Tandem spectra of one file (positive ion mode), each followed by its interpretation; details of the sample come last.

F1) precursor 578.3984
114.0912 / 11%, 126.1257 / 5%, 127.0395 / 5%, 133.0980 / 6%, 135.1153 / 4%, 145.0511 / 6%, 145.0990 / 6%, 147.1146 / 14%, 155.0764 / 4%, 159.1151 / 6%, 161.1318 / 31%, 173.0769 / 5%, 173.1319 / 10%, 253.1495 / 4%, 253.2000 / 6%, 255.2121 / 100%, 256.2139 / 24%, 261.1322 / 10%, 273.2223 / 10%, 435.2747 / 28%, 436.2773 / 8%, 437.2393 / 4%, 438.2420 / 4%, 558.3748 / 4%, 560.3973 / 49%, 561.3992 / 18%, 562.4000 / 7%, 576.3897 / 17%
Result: Tentatively CC1CCC2(NC1)OC1CC3C4CCC5CC(OC6OC(CO)C(O)C(O)C6O)CCC5(C)C4CCC3(C)C1C2C or a related isomer (C33H55NO7, [M+H]+). Class: Steroids and steroid derivatives. Confidence 0.52. Retention time: 2.0 min.
Fragment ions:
- m/z 114.0912 C6H12NO+
- m/z 126.1257 C8H16N+
- m/z 127.0395 C6H7O3+
- m/z 145.0990 C11H13+
- m/z 147.1146 C11H15+
- m/z 159.1151 C12H15+
- m/z 161.1318 C12H17+
- m/z 173.1319 C13H17+
- m/z 255.2121 C19H27+
- m/z 261.1322 C12H21O6+
- m/z 273.2223 C19H29O+
- m/z 435.2747 C25H39O6+
- m/z 438.2420 C23H36NO7+
- m/z 560.3973 C33H54NO6+
Possible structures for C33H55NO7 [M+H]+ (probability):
- CC1CCC2(NC1)OC1CC3C4CCC5CC(OC6OC(CO)C(O)C(O)C6O)CCC5(C)C4CCC3(C)C1C2C: 0.40
- none of these: 0.60

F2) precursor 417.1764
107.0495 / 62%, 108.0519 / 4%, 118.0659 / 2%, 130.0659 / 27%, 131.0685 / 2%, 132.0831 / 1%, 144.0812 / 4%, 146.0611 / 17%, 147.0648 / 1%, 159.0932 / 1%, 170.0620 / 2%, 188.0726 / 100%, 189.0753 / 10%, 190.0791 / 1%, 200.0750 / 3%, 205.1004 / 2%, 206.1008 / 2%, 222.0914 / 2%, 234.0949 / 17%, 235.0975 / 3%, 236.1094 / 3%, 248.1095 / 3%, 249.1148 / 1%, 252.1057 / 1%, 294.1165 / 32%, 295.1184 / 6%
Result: C25H25N2O4+; most likely C25H24N2O4 as [M+H]+. No structure assigned. Confidence 0.99. Retention time: 2.2 min.
Fragment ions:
- m/z 107.0495 C7H7O+
- m/z 130.0659 C9H8N+
- m/z 144.0812 C10H10N+
- m/z 146.0611 C9H8NO+

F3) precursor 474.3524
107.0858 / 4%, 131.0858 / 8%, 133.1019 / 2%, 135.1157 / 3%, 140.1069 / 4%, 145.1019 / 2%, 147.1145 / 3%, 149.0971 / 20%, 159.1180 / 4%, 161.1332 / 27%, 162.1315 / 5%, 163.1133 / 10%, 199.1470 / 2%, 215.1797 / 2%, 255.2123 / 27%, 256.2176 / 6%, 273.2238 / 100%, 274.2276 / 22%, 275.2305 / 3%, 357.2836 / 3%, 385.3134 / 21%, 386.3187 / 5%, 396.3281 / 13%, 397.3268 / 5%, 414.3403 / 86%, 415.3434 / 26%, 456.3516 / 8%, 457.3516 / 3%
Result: Composition C29H48NO4+; not identified further. Retention time: 2.3 min.

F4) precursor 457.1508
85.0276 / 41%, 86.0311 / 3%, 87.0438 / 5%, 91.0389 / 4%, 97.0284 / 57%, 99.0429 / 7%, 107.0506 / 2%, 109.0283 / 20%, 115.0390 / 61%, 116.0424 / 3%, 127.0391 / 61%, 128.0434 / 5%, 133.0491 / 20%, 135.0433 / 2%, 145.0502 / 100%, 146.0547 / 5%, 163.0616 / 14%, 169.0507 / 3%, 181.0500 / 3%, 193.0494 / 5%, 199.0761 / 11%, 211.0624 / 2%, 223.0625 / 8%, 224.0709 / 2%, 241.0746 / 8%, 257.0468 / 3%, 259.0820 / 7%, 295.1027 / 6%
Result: Tentative composition C17H29O14+. This scan alone may not settle the call. Confidence 0.59. Retention time: 2.4 min.
Fragment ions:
- m/z 85.0276 C4H5O2+
- m/z 87.0438 C4H7O2+
- m/z 97.0284 C5H5O2+
- m/z 99.0429 C5H7O2+
- m/z 109.0283 C6H5O2+
- m/z 115.0390 C5H7O3+
- m/z 127.0391 C6H7O3+
- m/z 133.0491 C5H9O4+
- m/z 145.0502 C6H9O4+
- m/z 193.0494 C10H9O4+
- m/z 199.0761 C13H11O2+
- m/z 259.0820 C11H15O7+
- m/z 295.1027 C11H19O9+

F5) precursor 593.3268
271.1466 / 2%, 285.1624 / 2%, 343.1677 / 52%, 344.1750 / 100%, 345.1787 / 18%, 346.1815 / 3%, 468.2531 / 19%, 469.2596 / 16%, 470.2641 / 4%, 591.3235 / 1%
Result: C33H45N4O6+; most likely C33H44N4O6 as [M+H]+. No structure assigned. Class: Tetrapyrroles and derivatives. Confidence 0.74. Retention time: 2.5 min.
Fragment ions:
- m/z 343.1677 C24H23O2+
- m/z 344.1750 C22H22N3O+
- m/z 468.2531 C31H34NO3+
- m/z 469.2596 C28H37O6+
Possible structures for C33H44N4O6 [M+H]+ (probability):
- CCC1=C(C)C(Cc2[nH]c(C=C3N=C(CC4NC(=O)C(C)C4CC)C(C)=C3CCC(=O)O)c(CCC(=O)O)c2C)NC1=O (in silico): 0.16
- none of these: 0.84

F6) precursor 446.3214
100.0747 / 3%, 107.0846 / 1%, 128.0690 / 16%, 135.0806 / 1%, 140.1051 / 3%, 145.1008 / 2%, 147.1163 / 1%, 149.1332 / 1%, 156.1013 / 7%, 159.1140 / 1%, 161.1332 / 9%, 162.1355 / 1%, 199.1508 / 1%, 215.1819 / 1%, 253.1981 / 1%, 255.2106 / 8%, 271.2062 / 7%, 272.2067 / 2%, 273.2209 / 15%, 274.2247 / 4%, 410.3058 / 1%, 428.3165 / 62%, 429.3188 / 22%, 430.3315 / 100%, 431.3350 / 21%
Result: Composition C27H44NO4+; not identified further. Retention time: 2.8 min.

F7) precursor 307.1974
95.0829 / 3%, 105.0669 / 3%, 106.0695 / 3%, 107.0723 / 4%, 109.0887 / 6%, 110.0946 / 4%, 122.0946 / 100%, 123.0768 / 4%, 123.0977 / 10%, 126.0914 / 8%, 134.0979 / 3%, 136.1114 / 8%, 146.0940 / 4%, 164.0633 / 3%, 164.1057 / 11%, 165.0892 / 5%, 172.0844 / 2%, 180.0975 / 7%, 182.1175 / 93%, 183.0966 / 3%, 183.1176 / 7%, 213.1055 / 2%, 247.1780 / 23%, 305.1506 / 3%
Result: Tentative composition C17H27N2O3+. Confidence 0.51. Retention time: 2.8 min.
Fragment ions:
- m/z 122.0946 C8H12N+
- m/z 123.0768 C3H11N2O3+
- m/z 126.0914 C7H12NO+
- m/z 136.1114 C9H14N+
- m/z 164.1057 C10H14NO+
- m/z 165.0892 C10H13O2+
- m/z 182.1175 C10H16NO2+
- m/z 183.1176 C14H15+
- m/z 247.1780 C15H23N2O+

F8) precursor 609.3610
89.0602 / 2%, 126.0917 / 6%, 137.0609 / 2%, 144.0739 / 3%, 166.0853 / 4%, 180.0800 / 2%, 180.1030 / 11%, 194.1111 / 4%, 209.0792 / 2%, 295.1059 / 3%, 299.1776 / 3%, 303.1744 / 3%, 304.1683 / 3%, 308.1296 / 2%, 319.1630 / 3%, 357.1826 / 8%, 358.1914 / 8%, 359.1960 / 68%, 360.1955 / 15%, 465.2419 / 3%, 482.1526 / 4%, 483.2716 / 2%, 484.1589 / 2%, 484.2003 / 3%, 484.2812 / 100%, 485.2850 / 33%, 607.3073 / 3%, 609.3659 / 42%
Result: Tentative composition C34H49N4O6+. Class: Tetrapyrroles and derivatives. Confidence 0.66. Retention time: 2.9 min.
Fragment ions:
- m/z 126.0917 C7H12NO+
- m/z 166.0853 C9H12NO2+
- m/z 180.1030 C10H14NO2+
- m/z 194.1111 C6H16N3O4+
- m/z 360.1955 C24H26NO2+

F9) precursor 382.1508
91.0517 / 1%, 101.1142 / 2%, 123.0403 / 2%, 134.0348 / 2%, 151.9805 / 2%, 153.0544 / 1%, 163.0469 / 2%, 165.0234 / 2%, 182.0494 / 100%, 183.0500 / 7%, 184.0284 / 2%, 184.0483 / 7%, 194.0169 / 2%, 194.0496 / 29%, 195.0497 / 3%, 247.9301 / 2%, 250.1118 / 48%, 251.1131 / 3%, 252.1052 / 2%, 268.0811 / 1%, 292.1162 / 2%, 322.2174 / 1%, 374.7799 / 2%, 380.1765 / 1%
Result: [M+H]+ of C16H23N5O4S; best candidate, uncertain: CSc1nc(NCC=C(C)C)c2ncn(C3OC(CO)C(O)C3O)c2n1. This scan alone may not settle the call. Confidence 0.59. Retention time: 3.0 min.
Fragment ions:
- m/z 182.0494 C6H8N5S+
- m/z 250.1118 C11H16N5S+
Possible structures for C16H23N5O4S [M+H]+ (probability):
- CSc1nc(NCC=C(C)C)c2ncn(C3OC(CO)C(O)C3O)c2n1: 0.59
- none of these: 0.41

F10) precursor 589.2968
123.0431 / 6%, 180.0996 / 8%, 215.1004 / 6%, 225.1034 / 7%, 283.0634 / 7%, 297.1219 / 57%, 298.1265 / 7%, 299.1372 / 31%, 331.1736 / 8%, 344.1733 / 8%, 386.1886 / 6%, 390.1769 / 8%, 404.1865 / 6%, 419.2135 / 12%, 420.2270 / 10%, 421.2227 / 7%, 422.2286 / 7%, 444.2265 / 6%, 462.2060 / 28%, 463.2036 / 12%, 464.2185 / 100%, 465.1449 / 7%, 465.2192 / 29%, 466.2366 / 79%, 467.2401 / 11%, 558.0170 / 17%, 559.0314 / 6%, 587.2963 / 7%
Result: C33H41N4O6+; most likely C33H40N4O6 as [M+H]+. No structure assigned. Class: Tetrapyrroles and derivatives. Confidence 0.72. Retention time: 3.1 min.
Fragment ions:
- m/z 123.0431 C7H7O2+
- m/z 180.0996 C10H14NO2+
- m/z 215.1004 C9H15N2O4+
- m/z 225.1034 C14H13N2O+
- m/z 283.0634 C10H11N4O6+
- m/z 297.1219 C17H17N2O3+
- m/z 299.1372 C17H19N2O3+
- m/z 331.1736 C17H23N4O3+
- m/z 344.1733 C22H22N3O+
- m/z 386.1886 C24H24N3O2+
- m/z 390.1769 C23H24N3O3+
- m/z 404.1865 C25H26NO4+
- m/z 419.2135 C22H31N2O6+
- m/z 462.2060 C31H28NO3+
- m/z 466.2366 C31H32NO3+
Possible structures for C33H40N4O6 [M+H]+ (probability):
- CCC1=C(C)C(C=c2[nH]c(=Cc3[nH]c(CC4NC(=O)C(C)=C4CC)c(C)c3CCC(=O)O)c(CCC(=O)O)c2C)=NC1=O: 0.30
- none of these: 0.70

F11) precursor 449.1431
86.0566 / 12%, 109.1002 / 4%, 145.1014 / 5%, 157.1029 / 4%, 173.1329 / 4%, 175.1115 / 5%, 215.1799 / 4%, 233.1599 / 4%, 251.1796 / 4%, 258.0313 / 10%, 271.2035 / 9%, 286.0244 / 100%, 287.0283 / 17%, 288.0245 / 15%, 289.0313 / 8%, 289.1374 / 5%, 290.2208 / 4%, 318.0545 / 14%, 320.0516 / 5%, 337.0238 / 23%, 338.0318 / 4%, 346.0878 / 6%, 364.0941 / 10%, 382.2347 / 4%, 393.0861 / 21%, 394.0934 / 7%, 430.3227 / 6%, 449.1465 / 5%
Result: C22H26ClN2O6+; most likely C22H25ClN2O6 as [M+H]+. No structure assigned. This scan alone may not settle the call. Confidence 0.80. Retention time: 3.5 min.
Fragment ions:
- m/z 145.1014 C11H13+
- m/z 175.1115 C12H15O+
- m/z 215.1799 C16H23+
- m/z 251.1796 C19H23+
- m/z 258.0313 C14H9ClNO2+
- m/z 286.0244 C15H9ClNO3+
- m/z 288.0245 C11H11ClNO6+
- m/z 289.1374 C12H21N2O6+
- m/z 337.0238 C14H10ClN2O6+
- m/z 364.0941 C18H19ClNO5+
- m/z 393.0861 C18H18ClN2O6+
- m/z 449.1465 C22H26ClN2O6+ (precursor)
Possible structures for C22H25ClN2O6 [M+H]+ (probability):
- CCOC(=O)c1c(COCCNC(C)=O)nc(C)c(C(=O)OC)c1-c1ccccc1Cl (in silico): 0.16
- none of these: 0.84

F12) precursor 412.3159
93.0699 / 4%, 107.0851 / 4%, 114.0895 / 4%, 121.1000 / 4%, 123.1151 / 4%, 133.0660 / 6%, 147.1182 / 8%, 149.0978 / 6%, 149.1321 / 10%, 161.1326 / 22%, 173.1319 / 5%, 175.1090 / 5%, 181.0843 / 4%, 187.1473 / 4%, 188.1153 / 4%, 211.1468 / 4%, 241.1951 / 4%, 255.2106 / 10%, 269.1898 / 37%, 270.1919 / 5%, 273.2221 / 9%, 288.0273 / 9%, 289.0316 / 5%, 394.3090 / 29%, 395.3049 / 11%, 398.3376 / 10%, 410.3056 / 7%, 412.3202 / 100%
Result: Tentative composition C27H42NO2+. Confidence 0.50. Retention time: 3.5 min.
Fragment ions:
- m/z 93.0699 C7H9+
- m/z 107.0851 C8H11+
- m/z 114.0895 C6H12NO+
- m/z 121.1000 C9H13+
- m/z 123.1151 C9H15+
- m/z 149.1321 C11H17+
- m/z 161.1326 C12H17+
- m/z 173.1319 C13H17+
- m/z 175.1090 C12H15O+
- m/z 187.1473 C14H19+
- m/z 211.1468 C16H19+
- m/z 241.1951 C18H25+
- m/z 255.2106 C19H27+
- m/z 269.1898 C19H25O+
- m/z 273.2221 C19H29O+
- m/z 394.3090 C27H40NO+
- m/z 412.3202 C27H42NO2+ (precursor)

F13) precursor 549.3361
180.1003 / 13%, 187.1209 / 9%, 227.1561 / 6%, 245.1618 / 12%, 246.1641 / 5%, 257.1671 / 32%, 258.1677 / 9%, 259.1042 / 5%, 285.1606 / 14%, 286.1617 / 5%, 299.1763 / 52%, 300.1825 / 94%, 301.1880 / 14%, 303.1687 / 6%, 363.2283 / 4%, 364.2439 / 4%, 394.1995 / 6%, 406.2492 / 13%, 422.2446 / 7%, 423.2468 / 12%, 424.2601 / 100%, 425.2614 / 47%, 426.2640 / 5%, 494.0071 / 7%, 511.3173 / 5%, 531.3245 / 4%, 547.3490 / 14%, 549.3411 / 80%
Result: Tentative composition C32H43N4O4+. The selected precursor is its M+2 isotope peak. Confidence 0.70. Retention time: 3.5 min.

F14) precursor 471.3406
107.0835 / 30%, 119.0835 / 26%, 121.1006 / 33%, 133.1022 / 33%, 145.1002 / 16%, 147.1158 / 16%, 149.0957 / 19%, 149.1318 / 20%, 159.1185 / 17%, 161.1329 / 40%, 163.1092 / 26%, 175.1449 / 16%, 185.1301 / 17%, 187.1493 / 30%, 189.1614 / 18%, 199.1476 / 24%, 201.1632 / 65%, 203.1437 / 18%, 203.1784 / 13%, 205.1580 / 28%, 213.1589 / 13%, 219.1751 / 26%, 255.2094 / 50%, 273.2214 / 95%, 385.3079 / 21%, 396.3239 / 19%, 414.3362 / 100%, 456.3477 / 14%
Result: C30H47O4+; most likely C30H46O4 as [M+H]+. No structure assigned. Class: Prenol lipids. Confidence 0.81. Retention time: 3.5 min.
Fragment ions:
- m/z 107.0835 C8H11+
- m/z 119.0835 C9H11+
- m/z 121.1006 C9H13+
- m/z 133.1022 C10H13+
- m/z 145.1002 C11H13+
- m/z 147.1158 C11H15+
- m/z 149.0957 C10H13O+
- m/z 149.1318 C11H17+
- m/z 161.1329 C12H17+
- m/z 163.1092 C11H15O+
- m/z 185.1301 C14H17+
- m/z 189.1614 C14H21+
- m/z 199.1476 C15H19+
- m/z 201.1632 C15H21+
- m/z 203.1437 C14H19O+
- m/z 203.1784 C15H23+
- m/z 205.1580 C14H21O+
- m/z 219.1751 C15H23O+
- m/z 255.2094 C19H27+
- m/z 273.2214 C19H29O+
- m/z 385.3079 C26H41O2+
Possible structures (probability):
- Gypsogenin, CC1(C)CCC2(C(=O)O)CCC3(C)C(=CCC4C5(C)CCC(O)C(C)(C=O)C5CCC43C)C2C1 as [M+H]+: 0.12
- Lantic acid, CC1CCC2(C(=O)O)CCC3(C)C(=CCC4C56CCC(O)(OC5)C(C)(C)C6CCC43C)C2C1C as [M+H]+: 0.11
- euscaphic acid, CC1CCC2(C(=O)O)CCC3(C)C(=CCC4C5(C)CC(O)C(O)C(C)(C)C5CCC43C)C2C1(C)O as [M+H-H2O]+: 0.08
- Lantanolic acid, CC1(C)CCC2(C(=O)O)CCC3(C)C(=CCC4C56CCC(O)(OC5)C(C)(C)C6CCC43C)C2C1 as [M+H]+: 0.05
- none of these: 0.64

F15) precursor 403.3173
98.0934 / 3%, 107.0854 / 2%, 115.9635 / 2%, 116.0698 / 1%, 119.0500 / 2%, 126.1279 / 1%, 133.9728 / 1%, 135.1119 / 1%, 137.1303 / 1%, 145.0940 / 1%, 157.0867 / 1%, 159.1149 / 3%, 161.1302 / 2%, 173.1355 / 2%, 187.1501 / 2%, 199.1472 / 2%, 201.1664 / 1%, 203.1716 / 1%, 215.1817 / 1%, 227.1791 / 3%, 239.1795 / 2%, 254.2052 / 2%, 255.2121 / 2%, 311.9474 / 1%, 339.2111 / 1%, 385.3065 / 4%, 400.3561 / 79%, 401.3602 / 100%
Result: Tentative composition C26H43O3+. This scan alone may not settle the call. Much of the strong signal is not assigned to this ion. Retention time: 3.5 min.

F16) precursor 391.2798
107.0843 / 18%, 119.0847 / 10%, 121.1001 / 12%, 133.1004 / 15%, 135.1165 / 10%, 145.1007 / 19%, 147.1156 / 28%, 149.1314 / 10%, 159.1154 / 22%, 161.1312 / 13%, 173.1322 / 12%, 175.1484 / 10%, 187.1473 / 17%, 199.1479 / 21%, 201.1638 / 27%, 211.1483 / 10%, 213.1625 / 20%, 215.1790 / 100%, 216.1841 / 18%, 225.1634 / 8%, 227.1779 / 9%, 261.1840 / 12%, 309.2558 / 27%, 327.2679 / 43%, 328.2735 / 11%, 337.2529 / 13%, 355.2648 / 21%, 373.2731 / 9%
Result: C24H39O4+; most likely C24H38O4 as [M+H]+. No structure assigned. Confidence 0.84. Retention time: 3.9 min.
Fragment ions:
- m/z 107.0843 C8H11+
- m/z 119.0847 C9H11+
- m/z 121.1001 C9H13+
- m/z 133.1004 C10H13+
- m/z 135.1165 C10H15+
- m/z 145.1007 C11H13+
- m/z 147.1156 C11H15+
- m/z 149.1314 C11H17+
- m/z 159.1154 C12H15+
- m/z 161.1312 C12H17+
- m/z 173.1322 C13H17+
- m/z 175.1484 C13H19+
- m/z 187.1473 C14H19+
- m/z 199.1479 C15H19+
- m/z 201.1638 C15H21+
- m/z 211.1483 C16H19+
- m/z 213.1625 C16H21+
- m/z 215.1790 C16H23+
- m/z 227.1779 C17H23+
- m/z 261.1840 C17H25O2+
- m/z 309.2558 C23H33+
- m/z 327.2679 C23H35O+
- m/z 337.2529 C24H33O+
- m/z 355.2648 C24H35O2+
- m/z 373.2731 C24H37O3+
Possible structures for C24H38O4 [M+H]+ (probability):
- 3alpha,12beta-Dihydroxy-5beta-chol-9(11)-en-24-oic Acid, CC(CCC(=O)O)C1CCC2C3CCC4CC(O)CCC4(C)C3=CC(O)C12C: 0.30
- 7beta-Hydroxy-12-oxo-5beta-cholan-24-oic Acid, CC(CCC(=O)O)C1CCC2C3C(O)CC4CCCCC4(C)C3CC(=O)C12C: 0.08
- 3a,7k-chenodeoxy-cholic-acid, CC(CCC(=O)O)C1CCC2C3C(=O)CC4CC(O)CCC4(C)C3CCC12C: 0.05
- CC(CC(O)C(=O)O)C1CCC2C3CCC4CCCCC4(C)C3CC(=O)C12C: 0.04
- none of these: 0.53

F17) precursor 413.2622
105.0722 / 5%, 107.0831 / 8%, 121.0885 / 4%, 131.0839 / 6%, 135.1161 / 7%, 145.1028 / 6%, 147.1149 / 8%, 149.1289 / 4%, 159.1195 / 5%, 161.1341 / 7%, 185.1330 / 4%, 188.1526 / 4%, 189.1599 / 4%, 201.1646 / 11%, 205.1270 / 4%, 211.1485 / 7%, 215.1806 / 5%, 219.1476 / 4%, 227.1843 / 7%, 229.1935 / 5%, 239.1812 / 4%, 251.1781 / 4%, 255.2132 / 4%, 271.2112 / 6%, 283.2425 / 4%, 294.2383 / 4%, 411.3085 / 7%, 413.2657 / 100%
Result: Tentative composition C24H38NaO4+. This scan alone may not settle the call. Confidence 0.77. Retention time: 3.9 min.
Fragment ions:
- m/z 135.1161 C10H15+
- m/z 185.1330 C14H17+
- m/z 201.1646 C15H21+
- m/z 211.1485 C16H19+
- m/z 215.1806 C16H23+
- m/z 283.2425 C21H31+
- m/z 413.2657 C24H38NaO4+ (precursor)
Possible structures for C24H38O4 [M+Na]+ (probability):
- Apocholic acid, CC(CCC(=O)O)C1CCC2=C3CCC4CC(O)CCC4(C)C3CC(O)C21C: 0.26
- none of these: 0.74

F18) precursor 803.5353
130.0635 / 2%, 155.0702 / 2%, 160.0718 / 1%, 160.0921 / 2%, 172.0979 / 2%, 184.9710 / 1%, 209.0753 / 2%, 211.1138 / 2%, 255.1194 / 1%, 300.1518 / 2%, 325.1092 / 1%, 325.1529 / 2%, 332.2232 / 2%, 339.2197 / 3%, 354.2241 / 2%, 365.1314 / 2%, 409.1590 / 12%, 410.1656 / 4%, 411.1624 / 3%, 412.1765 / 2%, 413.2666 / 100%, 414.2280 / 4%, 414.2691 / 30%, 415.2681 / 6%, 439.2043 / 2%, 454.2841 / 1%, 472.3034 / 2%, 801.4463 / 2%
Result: Tentatively 12-Ketolithocholic acid, CC(CCC(=O)O)C1CCC2C3CCC4CC(O)CCC4(C)C3CC(=O)C12C or a related isomer (C24H38O4, [2M+Na]+). Another ion of the same compound would help confirm this. Confidence 0.52. Retention time: 3.9 min.

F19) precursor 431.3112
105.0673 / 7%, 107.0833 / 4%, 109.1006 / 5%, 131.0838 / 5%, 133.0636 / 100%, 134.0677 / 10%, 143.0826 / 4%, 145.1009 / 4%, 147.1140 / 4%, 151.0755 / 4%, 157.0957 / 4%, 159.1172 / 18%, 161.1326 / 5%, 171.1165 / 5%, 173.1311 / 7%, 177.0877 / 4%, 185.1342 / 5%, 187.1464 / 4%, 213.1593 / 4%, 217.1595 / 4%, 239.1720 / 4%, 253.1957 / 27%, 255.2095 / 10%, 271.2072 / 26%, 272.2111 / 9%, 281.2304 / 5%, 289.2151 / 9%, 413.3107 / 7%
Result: Tentative composition C27H43O4+. Confidence 0.64. Retention time: 4.0 min.
Fragment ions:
- m/z 109.1006 C8H13+
- m/z 131.0838 C10H11+
- m/z 133.0636 C9H9O+
- m/z 145.1009 C11H13+
- m/z 159.1172 C12H15+
- m/z 161.1326 C12H17+
- m/z 171.1165 C13H15+
- m/z 173.1311 C13H17+
- m/z 253.1957 C19H25+
- m/z 255.2095 C19H27+
- m/z 271.2072 C19H27O+
- m/z 289.2151 C19H29O2+

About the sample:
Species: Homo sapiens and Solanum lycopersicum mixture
MS platform: maXis
Extract: 70/30 methanol/water, SPE Oasis HLB
Serum percent: 20
Material: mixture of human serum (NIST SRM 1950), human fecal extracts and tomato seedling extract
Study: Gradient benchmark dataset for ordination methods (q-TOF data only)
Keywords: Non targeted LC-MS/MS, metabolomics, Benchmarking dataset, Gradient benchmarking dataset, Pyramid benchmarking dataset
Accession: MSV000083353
